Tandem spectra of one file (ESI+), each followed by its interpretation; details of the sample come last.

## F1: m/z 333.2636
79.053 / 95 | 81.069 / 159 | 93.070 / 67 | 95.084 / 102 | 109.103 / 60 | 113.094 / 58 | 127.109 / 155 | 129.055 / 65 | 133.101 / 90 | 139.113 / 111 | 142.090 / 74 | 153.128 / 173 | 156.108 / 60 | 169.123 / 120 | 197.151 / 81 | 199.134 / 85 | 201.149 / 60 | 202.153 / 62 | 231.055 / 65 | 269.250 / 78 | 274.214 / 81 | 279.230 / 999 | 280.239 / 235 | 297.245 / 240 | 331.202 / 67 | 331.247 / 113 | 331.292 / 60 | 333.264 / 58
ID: C18H37O5+; most likely C18H36O5 as [M+H]+. No structure assigned. Class: Fatty Acyls. Retention time: 4.9 min.
Fragment ions: 79.053: C6H7+; 81.069: C6H9+; 93.070: C7H9+; 129.055: C6H9O3+; 133.101: C10H13+; 153.128: C10H17O+; 201.149: C11H21O3+; 279.230: C18H31O2+ loss of 3 H2O; 333.264: C18H37O5+ precursor

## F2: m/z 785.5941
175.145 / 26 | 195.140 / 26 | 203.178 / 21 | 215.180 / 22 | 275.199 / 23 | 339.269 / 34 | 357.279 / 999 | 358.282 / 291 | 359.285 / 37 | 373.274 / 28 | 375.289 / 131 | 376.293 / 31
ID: Ion formula C48H81O8+; adduct and structure open. Retention time: 4.9 min.

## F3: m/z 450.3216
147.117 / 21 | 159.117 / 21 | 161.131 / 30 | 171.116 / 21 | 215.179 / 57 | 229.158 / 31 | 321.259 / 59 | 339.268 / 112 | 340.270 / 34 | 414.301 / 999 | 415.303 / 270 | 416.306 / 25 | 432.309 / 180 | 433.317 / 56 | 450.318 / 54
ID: Ion formula C26H44NO5+; adduct and structure open. Retention time: 5.0 min.

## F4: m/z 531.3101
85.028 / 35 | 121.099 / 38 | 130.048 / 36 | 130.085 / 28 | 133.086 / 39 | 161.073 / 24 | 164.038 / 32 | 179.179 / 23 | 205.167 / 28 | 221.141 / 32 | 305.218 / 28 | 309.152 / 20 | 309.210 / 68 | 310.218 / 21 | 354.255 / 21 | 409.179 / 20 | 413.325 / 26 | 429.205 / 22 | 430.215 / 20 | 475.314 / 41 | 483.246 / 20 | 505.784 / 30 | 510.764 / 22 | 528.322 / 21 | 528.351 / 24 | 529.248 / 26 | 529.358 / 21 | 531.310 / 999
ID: By mass alone: 85.028 C4H5O2+. Retention time: 5.0 min.

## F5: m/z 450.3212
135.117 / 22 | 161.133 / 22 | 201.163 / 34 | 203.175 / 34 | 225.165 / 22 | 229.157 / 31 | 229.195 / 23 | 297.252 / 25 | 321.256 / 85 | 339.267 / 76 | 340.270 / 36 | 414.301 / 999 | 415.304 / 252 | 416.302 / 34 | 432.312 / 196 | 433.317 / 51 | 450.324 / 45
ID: Ion formula C26H44NO5+; adduct and structure open. A better scan would help confirm this. Retention time: 5.0 min.

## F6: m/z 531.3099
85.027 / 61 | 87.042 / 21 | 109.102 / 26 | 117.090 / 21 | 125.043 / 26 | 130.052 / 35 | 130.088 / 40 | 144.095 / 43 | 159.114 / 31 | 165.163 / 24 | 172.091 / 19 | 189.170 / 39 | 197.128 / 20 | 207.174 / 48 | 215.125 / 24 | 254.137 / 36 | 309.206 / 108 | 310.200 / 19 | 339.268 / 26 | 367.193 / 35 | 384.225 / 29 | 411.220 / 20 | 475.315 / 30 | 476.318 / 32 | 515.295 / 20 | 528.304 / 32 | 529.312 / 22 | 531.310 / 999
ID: By mass alone: 165.163 C12H21+, 117.090 C6H13O2+. Retention time: 5.0 min.

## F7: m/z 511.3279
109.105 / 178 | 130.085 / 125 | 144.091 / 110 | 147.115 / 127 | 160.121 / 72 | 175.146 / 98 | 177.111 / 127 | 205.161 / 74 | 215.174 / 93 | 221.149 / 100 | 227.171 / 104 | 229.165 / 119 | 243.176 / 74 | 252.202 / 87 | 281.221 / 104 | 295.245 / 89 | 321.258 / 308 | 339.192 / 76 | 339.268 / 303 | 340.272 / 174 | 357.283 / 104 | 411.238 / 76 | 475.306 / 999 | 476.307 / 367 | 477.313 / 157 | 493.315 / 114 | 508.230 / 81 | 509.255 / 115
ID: Tentative composition C29H43N4O4+. Retention time: 5.0 min.

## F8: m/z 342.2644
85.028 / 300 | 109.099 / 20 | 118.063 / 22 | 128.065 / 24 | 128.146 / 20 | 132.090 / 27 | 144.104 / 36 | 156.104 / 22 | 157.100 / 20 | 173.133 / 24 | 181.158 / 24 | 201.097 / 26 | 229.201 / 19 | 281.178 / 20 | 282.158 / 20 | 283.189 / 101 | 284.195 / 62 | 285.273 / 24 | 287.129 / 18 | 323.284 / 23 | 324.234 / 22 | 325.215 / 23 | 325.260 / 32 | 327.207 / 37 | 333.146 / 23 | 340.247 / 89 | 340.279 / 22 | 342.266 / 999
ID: Candidate ion formulas, none certain: C19H36NO4+ (score 0.52, explains 41%). Assuming C19H36NO4+: fragments: 283.189 C16H27O4+, 181.158 C12H21O+, 157.100 C12H13+, 85.028 C4H5O2+. Mass differences fit C3H9N to 283.189. Retention time: 5.0 min.

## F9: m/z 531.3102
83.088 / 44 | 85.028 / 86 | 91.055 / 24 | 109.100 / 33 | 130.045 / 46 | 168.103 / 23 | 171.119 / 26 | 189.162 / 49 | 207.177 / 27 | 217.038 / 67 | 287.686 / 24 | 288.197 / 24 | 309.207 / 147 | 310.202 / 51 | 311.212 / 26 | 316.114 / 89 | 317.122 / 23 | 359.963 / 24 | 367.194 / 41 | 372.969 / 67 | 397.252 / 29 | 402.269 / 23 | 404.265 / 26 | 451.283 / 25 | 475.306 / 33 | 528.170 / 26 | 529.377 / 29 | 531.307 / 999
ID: By mass alone: 85.028 C4H5O2+. Retention time: 5.0 min.

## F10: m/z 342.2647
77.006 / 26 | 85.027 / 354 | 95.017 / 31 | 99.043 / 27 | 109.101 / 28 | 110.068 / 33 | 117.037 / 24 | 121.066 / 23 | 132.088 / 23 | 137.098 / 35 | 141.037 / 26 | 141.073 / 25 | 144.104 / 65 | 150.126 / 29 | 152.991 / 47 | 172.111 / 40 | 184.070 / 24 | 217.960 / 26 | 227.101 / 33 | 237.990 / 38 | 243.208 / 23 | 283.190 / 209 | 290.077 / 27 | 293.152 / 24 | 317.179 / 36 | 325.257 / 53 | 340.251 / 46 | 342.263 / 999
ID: Tentative composition C19H36NO4+. A better scan would help confirm this. Retention time: 5.0 min.
Fragment ions: 85.027: C4H5O2+; 99.043: C5H7O2+; 109.101: C8H13+; 150.126: C10H16N+; 172.111: C12H14N+; 283.190: C16H27O4+ loss of C3H9N; 342.263: C19H36NO4+ precursor

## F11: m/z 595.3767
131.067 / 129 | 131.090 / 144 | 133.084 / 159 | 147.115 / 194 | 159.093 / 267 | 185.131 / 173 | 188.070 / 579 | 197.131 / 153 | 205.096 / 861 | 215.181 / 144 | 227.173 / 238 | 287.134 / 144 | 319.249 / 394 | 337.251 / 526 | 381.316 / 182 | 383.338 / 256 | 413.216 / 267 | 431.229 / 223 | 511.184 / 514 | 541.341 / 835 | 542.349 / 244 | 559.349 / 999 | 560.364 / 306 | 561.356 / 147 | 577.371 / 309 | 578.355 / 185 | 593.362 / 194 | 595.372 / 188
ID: Tentative composition C35H51N2O6+. A better scan would help confirm this. Retention time: 5.0 min.
Chance of each structure for C35H50N2O6 [M+H]+: Trp-CA, CC(CCC(=O)NC(Cc1c[nH]c2ccccc12)C(=O)O)C1CCC2C3C(O)CC4CC(O)CCC4(C)C3CC(O)C12C 38%; not listed 62%
Fragment ions: 185.131: C14H17+; 188.070: C11H10NO2+; 197.131: C15H17+; 205.096: C11H13N2O2+; 319.249: C20H33NO2+•; 337.251: C24H33O+; 431.229: C24H33NO6+•; 541.341: C35H45N2O3+ loss of 3 H2O; 542.349: C35H46N2O3+•; 559.349: C35H47N2O4+ loss of 2 H2O; 595.372: C35H51N2O6+ precursor

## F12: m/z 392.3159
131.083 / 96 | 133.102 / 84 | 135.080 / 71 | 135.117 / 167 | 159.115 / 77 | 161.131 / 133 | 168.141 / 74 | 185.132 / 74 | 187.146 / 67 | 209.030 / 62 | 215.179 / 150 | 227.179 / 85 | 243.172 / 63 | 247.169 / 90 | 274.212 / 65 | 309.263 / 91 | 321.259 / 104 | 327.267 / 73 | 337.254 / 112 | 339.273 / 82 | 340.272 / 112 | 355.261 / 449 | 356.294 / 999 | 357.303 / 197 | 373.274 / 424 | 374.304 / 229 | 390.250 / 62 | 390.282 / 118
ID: Ion formula C24H42NO3+; adduct and structure open. A better scan would help confirm this. Retention time: 5.0 min.
Chance of each structure for C24H41NO3 [M+H]+: CC(CCC(N)=O)C1CCC2C3CCC4CC(O)CCC4(C)C3CC(O)C12C 19%; CC(CCC(N)=O)C1CCC2C3C(O)CC4CC(O)CCC4(C)C3CCC12C 12%; CC(CCC(=O)O)C1CCC2C3CCC4CC(N)CCC4(C)C3CC(O)C12C 7%; CC(CCC(=O)NO)C1CCC2C3CCC4CC(O)CCC4(C)C3CCC12C 4%; not listed 58%
Fragment ions: 135.080: C9H11O+; 135.117: C10H15+; 159.115: C12H15+; 161.131: C12H17+; 185.132: C14H17+; 215.179: C16H23+; 247.169: C16H23O2+; 327.267: C23H35O+ loss of CH7NO2; 356.294: C24H38NO+ loss of 2 H2O; 374.304: C24H40NO2+ loss of H2O

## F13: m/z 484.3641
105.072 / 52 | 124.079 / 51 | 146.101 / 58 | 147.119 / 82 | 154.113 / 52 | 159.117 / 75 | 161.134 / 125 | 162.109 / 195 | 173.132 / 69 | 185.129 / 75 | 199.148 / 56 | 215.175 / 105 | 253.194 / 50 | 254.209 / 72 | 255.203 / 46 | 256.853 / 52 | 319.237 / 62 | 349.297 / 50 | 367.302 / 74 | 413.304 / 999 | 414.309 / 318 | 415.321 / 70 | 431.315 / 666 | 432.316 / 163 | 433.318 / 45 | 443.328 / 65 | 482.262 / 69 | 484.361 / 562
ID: C27H50NO6+; most likely C27H46O6 as [M+NH4]+. No structure assigned. Class: Steroids and steroid derivatives. Retention time: 5.1 min.
Chance of each structure for C27H46O6 [M+NH4]+: CC(CCC(O)C(C)C(=O)O)C1CCC2C3C(O)CC4CC(O)CCC4(C)C3CC(O)C12C 8%; COCCOC(=O)CCC(C)C1CCC2C3C(O)CC4CC(O)CCC4(C)C3CC(O)C12C 7%; CC(CC(O)CC(C)C1CCC2C3C(O)CC4CC(O)CCC4(C)C3CC(O)C12C)C(=O)O 6%; not listed 79%
Fragment ions: 159.117: C12H15+; 173.132: C13H17+; 253.194: C19H25+; 413.304: C27H41O3+ loss of H9NO3; 431.315: C27H43O4+ loss of 2 H2O + NH3; 484.361: C27H50NO6+ precursor

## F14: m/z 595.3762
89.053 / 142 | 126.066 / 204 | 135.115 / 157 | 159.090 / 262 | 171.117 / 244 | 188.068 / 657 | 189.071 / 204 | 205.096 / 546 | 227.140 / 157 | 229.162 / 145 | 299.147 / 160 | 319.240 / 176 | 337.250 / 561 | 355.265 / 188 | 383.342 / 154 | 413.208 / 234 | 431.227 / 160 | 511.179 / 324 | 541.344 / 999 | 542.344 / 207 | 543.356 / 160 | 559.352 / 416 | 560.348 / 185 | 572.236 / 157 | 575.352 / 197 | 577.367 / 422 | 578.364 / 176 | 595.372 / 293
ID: Tentative composition C35H51N2O6+. A better scan would help confirm this. Retention time: 5.1 min.

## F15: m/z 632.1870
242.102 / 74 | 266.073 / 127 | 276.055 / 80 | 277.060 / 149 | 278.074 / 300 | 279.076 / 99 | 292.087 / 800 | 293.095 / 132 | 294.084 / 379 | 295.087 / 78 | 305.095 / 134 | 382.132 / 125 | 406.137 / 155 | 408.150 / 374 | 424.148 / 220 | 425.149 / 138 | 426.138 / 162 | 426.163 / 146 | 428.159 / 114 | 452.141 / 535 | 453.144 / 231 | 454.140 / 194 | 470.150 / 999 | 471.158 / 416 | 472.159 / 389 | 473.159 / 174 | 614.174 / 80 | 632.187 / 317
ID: Candidate ion formulas, none certain: C32H30N3O11+ (score 0.47, explains 100%). Retention time: 5.1 min.

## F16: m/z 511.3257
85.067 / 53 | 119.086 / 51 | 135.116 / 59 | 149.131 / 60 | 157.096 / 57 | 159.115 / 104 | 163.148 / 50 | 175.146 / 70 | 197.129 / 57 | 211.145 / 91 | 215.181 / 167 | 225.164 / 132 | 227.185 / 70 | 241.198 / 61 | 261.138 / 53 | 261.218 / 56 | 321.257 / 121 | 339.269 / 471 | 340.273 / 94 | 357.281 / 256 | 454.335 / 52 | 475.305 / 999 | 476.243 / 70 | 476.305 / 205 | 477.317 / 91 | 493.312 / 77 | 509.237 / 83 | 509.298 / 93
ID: Tentative composition C28H47O8+. Retention time: 5.1 min.

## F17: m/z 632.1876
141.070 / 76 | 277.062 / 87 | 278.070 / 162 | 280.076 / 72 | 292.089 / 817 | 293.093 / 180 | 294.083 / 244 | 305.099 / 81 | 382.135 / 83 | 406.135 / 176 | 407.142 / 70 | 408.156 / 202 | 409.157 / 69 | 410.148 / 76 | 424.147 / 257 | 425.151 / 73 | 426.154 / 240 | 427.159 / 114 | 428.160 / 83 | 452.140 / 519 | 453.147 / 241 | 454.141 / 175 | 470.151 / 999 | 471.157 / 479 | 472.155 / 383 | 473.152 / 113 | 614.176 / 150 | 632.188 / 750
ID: Candidate ion formulas, none certain: C32H30N3O11+ (score 0.48, explains 97%). Mass differences fit H2O to 614.176. By mass alone: 141.070 C11H9+. Retention time: 5.1 min.

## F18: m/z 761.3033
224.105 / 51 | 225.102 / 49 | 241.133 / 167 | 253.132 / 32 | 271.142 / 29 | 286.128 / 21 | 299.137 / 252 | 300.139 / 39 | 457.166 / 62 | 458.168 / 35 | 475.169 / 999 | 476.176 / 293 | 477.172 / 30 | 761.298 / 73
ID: [M+H]+ of C39H44N4O12; a weak lead is C=CC1=C(C)C(=Cc2[nH]c(Cc3[nH]c(C=C4NC(=O)C(C)=C4C=C)c(C)c3CCC(=O)O)c(CCC(=O)OC3C(O)OC(C(=O)O)C(O)C3O)c2C)NC1=O or something close to it. Class: Tetrapyrroles and derivatives. Retention time: 5.1 min.
Chance of each structure for C39H44N4O12 [M+H]+: Bilirubin glucuronide, C=CC1=C(C)C(=Cc2[nH]c(Cc3[nH]c(C=C4NC(=O)C(C)=C4C=C)c(C)c3CCC(=O)O)c(CCC(=O)OC3OC(C(=O)O)C(O)C(O)C3O)c2C)NC1=O 22%; mono(glucosyluronic acid)bilirubin, C=CC1=C(C)C(=Cc2[nH]c(Cc3[nH]c(C=C4NC(=O)C(C)=C4C=C)c(C)c3CCC(=O)OC3OC(C(=O)O)C(O)C(O)C3O)c(CCC(=O)O)c2C)NC1=O 13%; C=CC1=C(C)C(=Cc2[nH]c(Cc3[nH]c(C=C4NC(=O)C(C)=C4C=C)c(C)c3CCC(=O)O)c(CCC(=O)OC3C(O)OC(C(=O)O)C(O)C3O)c2C)NC1=O 12%; C=CC1=C(C)C(=Cc2[nH]c(Cc3[nH]c(C=C4NC(=O)C(C)=C4C=C)c(C)c3CCC(=O)OC3C(O)C(O)OC(C(=O)O)C3O)c(CCC(=O)O)c2C)NC1=O 4%; C=CC1=C(C)C(=Cc2[nH]c(Cc3[nH]c(C=C4NC(=O)C(C)=C4C=C)c(C)c3CCC(=O)O)c(CCC(=O)OC3C(O)C(O)OC(C(=O)O)C3O)c2C)NC1=O 3%; not listed 46%
Fragment ions: 241.133: C15H17N2O+; 299.137: C17H19N2O3+; 475.169: C23H27N2O9+; 476.176: C20H30NO12+; 761.298: C39H45N4O12+ precursor

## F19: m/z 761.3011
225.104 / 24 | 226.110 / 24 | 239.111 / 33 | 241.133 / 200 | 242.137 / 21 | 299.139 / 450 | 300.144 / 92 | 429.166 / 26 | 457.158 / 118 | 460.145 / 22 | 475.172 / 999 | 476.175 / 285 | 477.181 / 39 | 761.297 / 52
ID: [M+H]+ of C39H44N4O12; a weak lead is C=CC1=C(C)C(=Cc2[nH]c(Cc3[nH]c(C=C4NC(=O)C(C)=C4C=C)c(C)c3CCC(=O)O)c(CCC(=O)OC3C(O)OC(C(=O)O)C(O)C3O)c2C)NC1=O or something close to it. Class: Tetrapyrroles and derivatives. Retention time: 5.1 min.
Chance of each structure for C39H44N4O12 [M+H]+: Bilirubin glucuronide, C=CC1=C(C)C(=Cc2[nH]c(Cc3[nH]c(C=C4NC(=O)C(C)=C4C=C)c(C)c3CCC(=O)O)c(CCC(=O)OC3OC(C(=O)O)C(O)C(O)C3O)c2C)NC1=O 22%; mono(glucosyluronic acid)bilirubin, C=CC1=C(C)C(=Cc2[nH]c(Cc3[nH]c(C=C4NC(=O)C(C)=C4C=C)c(C)c3CCC(=O)OC3OC(C(=O)O)C(O)C(O)C3O)c(CCC(=O)O)c2C)NC1=O 13%; C=CC1=C(C)C(=Cc2[nH]c(Cc3[nH]c(C=C4NC(=O)C(C)=C4C=C)c(C)c3CCC(=O)O)c(CCC(=O)OC3C(O)OC(C(=O)O)C(O)C3O)c2C)NC1=O 12%; C=CC1=C(C)C(=Cc2[nH]c(Cc3[nH]c(C=C4NC(=O)C(C)=C4C=C)c(C)c3CCC(=O)OC3C(O)C(O)OC(C(=O)O)C3O)c(CCC(=O)O)c2C)NC1=O 4%; C=CC1=C(C)C(=Cc2[nH]c(Cc3[nH]c(C=C4NC(=O)C(C)=C4C=C)c(C)c3CCC(=O)O)c(CCC(=O)OC3C(O)C(O)OC(C(=O)O)C3O)c2C)NC1=O 3%; not listed 46%
Fragment ions: 241.133: C15H17N2O+; 299.139: C17H19N2O3+; 457.158: C23H25N2O8+; 761.297: C39H45N4O12+ precursor

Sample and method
Sample origin: Homo sapiens
Acquired on: maXis impact HD
Sample: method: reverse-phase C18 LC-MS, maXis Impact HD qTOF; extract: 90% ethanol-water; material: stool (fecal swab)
Data set: American Gut Phase 1 - Metabolomics
